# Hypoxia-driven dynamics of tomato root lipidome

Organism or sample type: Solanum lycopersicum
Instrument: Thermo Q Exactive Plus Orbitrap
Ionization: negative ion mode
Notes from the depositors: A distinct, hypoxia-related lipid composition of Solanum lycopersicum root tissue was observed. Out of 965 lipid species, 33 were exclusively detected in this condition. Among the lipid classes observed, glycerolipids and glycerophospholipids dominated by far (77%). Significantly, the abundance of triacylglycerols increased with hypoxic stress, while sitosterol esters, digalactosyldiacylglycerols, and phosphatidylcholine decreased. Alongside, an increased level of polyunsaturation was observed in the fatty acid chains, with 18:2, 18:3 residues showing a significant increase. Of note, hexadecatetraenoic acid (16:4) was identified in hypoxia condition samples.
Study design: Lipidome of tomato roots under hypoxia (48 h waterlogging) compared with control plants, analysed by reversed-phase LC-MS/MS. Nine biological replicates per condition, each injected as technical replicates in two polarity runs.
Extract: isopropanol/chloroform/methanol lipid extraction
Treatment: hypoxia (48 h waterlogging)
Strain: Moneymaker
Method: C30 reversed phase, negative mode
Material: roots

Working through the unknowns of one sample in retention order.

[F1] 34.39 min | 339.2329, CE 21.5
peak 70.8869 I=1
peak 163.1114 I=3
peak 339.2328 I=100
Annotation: The ion is C23H31O2-. A better scan would help confirm this.

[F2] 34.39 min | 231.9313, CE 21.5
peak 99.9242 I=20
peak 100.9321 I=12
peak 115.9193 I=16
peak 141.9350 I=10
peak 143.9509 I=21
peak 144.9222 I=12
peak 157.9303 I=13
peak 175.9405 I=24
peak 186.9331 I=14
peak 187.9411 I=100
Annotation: Reads as inorganic or metal-containing ion. (p = 0.80)

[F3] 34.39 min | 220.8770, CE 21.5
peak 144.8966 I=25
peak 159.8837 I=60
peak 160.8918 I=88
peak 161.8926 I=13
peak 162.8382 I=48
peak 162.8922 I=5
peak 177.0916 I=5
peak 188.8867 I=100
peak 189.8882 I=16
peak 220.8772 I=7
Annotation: Reads as inorganic or metal-containing ion. (p = 0.80)

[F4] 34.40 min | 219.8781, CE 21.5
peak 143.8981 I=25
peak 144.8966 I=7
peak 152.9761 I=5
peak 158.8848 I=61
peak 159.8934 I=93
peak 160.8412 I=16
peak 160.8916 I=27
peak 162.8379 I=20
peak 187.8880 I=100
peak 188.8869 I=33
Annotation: Reads as inorganic or metal-containing ion. (p = 0.80)

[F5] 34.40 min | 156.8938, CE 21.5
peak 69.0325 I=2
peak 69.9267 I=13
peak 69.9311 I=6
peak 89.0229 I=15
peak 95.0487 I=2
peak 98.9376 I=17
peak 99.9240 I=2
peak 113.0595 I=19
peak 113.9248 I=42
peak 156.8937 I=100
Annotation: Reads as inorganic or metal-containing ion. (p = 0.80) The spectrum may be mixed.

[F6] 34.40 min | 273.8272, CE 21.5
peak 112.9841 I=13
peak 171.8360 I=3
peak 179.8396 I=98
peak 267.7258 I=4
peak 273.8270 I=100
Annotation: Reads as inorganic or metal-containing ion. (p = 0.65)

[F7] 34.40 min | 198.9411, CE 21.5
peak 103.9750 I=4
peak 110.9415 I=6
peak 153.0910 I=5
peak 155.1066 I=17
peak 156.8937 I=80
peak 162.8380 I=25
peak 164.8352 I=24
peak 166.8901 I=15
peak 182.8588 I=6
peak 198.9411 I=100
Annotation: Reads as inorganic or metal-containing ion. (p = 0.80) The spectrum may be mixed.

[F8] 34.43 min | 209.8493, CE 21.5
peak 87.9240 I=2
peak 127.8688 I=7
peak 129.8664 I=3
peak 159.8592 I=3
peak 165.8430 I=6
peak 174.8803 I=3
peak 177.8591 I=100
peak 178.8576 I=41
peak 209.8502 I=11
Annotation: Reads as inorganic or metal-containing ion. (p = 0.80)

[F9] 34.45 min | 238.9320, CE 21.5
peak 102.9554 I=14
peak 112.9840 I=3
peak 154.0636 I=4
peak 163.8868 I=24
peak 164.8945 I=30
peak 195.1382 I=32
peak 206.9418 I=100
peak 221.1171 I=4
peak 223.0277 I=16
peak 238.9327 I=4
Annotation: Reads as inorganic or metal-containing ion. (p = 0.80)

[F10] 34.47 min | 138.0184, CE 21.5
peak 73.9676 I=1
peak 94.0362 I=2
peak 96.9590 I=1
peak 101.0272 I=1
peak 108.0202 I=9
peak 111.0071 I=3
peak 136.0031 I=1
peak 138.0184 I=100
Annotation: Reads as inorganic or metal-containing ion. A better scan would help confirm this. (p = 0.78)

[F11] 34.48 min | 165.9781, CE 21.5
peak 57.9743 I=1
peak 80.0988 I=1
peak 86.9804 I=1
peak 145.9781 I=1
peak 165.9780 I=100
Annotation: Reads as inorganic or metal-containing ion. (p = 0.65)

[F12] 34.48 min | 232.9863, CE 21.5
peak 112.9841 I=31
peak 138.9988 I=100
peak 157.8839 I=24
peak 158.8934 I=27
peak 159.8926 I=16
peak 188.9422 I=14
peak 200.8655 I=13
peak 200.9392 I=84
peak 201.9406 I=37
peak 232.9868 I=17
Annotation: Reads as inorganic or metal-containing ion. (p = 0.80) The spectrum may be mixed.

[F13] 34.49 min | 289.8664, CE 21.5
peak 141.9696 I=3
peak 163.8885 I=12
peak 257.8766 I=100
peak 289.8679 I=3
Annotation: Reads as inorganic or metal-containing ion. A better scan would help confirm this. (p = 0.78)

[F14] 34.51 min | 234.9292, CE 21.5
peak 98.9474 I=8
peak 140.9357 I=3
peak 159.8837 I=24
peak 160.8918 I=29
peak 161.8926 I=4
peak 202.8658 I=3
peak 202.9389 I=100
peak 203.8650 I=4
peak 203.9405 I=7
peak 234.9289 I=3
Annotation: Reads as inorganic or metal-containing ion. (p = 0.80)

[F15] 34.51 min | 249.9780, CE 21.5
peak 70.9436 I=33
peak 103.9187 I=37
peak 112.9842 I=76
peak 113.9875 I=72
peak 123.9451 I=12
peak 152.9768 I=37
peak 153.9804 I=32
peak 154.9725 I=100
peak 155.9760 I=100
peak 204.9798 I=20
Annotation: Reads as inorganic or metal-containing ion. (p = 0.80) The spectrum may be mixed.
